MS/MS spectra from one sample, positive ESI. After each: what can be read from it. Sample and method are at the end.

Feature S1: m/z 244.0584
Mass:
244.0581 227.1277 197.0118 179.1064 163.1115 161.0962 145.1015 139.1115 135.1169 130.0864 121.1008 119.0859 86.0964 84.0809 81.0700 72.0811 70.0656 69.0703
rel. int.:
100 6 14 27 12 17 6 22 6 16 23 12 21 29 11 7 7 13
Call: Composition C11H11NNaO4+; not identified further. This ion alone may not settle the call. Eluted at 2.3 min.

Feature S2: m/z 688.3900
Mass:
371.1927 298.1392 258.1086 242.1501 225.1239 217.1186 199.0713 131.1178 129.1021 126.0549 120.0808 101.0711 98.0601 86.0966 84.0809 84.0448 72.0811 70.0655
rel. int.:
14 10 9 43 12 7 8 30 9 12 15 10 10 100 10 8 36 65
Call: Best ion formula, uncertain: C30H54N7O11+. Eluted at 2.3 min.

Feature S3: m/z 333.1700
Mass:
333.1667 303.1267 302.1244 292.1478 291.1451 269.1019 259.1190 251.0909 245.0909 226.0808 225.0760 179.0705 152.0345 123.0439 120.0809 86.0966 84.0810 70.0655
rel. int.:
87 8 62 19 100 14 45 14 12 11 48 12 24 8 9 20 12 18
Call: Low-mass fragments fit 120.0809 C8H10N+, 86.0966 C5H12N+, 84.0810 C5H10N+, 70.0655 C4H8N+. Often a marker: 86.0966 (leucine or isoleucine immonium), 70.0655 (proline immonium); isomers are possible. Eluted at 2.3 min.

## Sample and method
Species: Mus musculus
Acquired on: Q Exactive
Preparation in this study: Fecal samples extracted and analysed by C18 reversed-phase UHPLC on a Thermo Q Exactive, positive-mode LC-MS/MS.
Material: feces
Time: day 2 of sleep disruption
Treatment: sleep disruption
Medium: regular chow diet
Method: C18 RP UHPLC, Q Exactive, positive mode
Strain: C57BL/6N
Latitude and longitude as deposited: 42.06 N, 87.67 W
Title: ONR MouseStudy
Tags: Sleep Disruption
Accession: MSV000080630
